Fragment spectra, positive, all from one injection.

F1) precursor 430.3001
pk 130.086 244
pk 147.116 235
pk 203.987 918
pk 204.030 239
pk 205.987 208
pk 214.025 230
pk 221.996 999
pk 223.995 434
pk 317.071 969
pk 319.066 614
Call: By mass alone: 130.086 C6H12NO2+. tR 1.2 min.

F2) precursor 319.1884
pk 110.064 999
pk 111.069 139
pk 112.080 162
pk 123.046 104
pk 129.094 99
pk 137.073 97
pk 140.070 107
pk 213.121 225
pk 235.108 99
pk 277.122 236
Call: By mass alone: 140.070 C7H10NO2+. tR 2.3 min.

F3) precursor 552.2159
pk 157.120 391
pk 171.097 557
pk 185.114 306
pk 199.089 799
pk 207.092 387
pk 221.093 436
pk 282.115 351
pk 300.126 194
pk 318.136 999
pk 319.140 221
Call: No annotation. tR 2.4 min.

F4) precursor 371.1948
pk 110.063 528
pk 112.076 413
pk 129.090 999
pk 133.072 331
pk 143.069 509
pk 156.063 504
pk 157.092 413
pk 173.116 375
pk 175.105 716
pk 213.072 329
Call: By mass alone: 112.076 C6H10NO+. tR 2.4 min.

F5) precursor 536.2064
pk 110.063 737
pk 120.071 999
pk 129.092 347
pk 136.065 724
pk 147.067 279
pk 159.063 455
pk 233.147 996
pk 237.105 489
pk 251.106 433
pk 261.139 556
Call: Unknown. tR 2.7 min.

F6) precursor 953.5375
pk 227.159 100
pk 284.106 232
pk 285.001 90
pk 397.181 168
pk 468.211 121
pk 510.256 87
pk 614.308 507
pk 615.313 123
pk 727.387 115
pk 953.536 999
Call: Unassigned. tR 2.7 min.

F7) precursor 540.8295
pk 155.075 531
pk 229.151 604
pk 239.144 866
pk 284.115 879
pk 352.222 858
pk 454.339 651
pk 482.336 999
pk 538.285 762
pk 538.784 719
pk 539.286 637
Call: Unassigned. tR 2.9 min.

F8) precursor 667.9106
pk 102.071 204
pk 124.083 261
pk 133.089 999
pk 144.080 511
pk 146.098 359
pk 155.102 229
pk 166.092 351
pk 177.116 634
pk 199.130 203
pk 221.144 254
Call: By mass alone: 144.080 C10H10N+. tR 2.9 min.

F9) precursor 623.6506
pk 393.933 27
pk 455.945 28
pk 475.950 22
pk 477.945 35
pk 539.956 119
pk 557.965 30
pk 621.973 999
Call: Reads as inorganic or metal-containing ion. tR 3.0 min.

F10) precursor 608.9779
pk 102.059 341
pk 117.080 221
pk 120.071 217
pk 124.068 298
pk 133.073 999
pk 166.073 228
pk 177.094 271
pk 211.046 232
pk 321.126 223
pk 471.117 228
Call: No annotation. tR 3.1 min.

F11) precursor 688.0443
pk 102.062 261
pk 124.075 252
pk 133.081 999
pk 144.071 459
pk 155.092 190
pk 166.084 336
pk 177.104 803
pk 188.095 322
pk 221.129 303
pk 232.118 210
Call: By mass alone: 155.092 C6H11N4O+. tR 3.1 min.

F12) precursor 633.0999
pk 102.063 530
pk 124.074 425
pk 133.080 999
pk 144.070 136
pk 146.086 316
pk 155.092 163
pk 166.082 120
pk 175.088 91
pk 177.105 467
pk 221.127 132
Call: By mass alone: 155.092 C6H11N4O+. tR 3.2 min.

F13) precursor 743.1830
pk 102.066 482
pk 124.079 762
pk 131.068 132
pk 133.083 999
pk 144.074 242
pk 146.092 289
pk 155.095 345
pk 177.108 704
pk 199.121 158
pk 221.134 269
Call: By mass alone: 146.092 C5H12N3O2+, 102.066 C3H8N3O+. tR 3.3 min.

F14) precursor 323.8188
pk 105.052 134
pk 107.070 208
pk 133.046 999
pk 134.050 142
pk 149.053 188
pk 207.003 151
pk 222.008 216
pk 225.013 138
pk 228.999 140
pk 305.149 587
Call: By mass alone: 107.070 C4H11O3+. tR 3.4 min.

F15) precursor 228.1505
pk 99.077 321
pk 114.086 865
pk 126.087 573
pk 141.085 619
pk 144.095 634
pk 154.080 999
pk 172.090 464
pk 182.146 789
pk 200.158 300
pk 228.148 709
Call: Losses from the precursor: CH2O2 to 182.146. tR 3.5 min.

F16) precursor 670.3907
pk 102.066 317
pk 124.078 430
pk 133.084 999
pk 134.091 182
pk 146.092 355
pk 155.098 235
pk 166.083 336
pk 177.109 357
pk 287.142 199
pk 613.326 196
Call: By mass alone: 146.092 C5H12N3O2+, 102.066 C3H8N3O+. tR 3.5 min.

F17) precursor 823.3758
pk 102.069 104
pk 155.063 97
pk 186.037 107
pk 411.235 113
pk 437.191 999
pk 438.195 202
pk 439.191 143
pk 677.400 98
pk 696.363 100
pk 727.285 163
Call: No annotation. tR 4.9 min.

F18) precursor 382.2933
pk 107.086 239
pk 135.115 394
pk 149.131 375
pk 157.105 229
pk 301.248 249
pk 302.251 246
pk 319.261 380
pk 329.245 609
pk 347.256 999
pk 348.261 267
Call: Ion formula C22H40NO4+; adduct and structure open. Some main peaks are unassigned, so the spectrum may be mixed. tR 5.2 min.

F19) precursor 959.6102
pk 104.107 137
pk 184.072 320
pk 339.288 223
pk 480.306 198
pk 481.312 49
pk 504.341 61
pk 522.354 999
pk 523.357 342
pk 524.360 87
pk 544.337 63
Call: Ion formula probably C46H93N2O14P2+. Some main peaks are unassigned, so the spectrum may be mixed. tR 6.1 min.

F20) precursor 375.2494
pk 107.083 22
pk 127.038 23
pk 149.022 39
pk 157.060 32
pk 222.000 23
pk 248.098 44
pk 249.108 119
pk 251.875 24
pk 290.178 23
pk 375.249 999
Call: Ion formula probably C21H36NaO4+. tR 6.8 min.

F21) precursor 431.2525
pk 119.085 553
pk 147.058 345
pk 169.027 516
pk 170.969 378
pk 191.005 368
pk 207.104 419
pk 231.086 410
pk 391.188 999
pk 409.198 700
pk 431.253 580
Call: By mass alone: 119.085 C9H11+. tR 7.3 min.

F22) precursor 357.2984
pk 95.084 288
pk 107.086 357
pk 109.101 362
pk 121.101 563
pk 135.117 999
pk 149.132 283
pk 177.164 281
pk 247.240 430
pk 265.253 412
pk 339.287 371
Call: Losses from the precursor: H2O to 339.287. By mass alone: 149.132 C11H17+, 135.117 C10H15+, 121.101 C9H13+, 109.101 C8H13+. tR 8.3 min.

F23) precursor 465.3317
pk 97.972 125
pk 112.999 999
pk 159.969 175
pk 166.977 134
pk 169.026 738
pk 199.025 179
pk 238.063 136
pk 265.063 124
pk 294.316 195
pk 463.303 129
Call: Unknown. tR 9.9 min.

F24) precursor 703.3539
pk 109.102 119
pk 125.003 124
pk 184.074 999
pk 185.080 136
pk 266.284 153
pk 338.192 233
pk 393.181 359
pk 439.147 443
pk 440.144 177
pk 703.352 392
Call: By mass alone: 109.102 C8H13+. tR 10.5 min.

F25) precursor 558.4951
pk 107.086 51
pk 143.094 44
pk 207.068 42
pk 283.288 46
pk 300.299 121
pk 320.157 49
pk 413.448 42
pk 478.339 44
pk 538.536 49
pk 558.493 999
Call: By mass alone: 107.086 C8H11+. tR 12.4 min.

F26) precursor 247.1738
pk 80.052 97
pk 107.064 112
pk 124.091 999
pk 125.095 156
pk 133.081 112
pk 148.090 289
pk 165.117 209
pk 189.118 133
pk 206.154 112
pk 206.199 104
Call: Possibly a dimer of the ion at 124.091. tR 13.3 min.

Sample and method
Organism or sample type: Homo sapiens
Instrument: maXis
Study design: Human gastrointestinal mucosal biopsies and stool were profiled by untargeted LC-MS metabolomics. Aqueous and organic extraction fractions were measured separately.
Method: organic extract, maXis
Material: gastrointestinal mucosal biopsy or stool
Study: Human dataset
Accession: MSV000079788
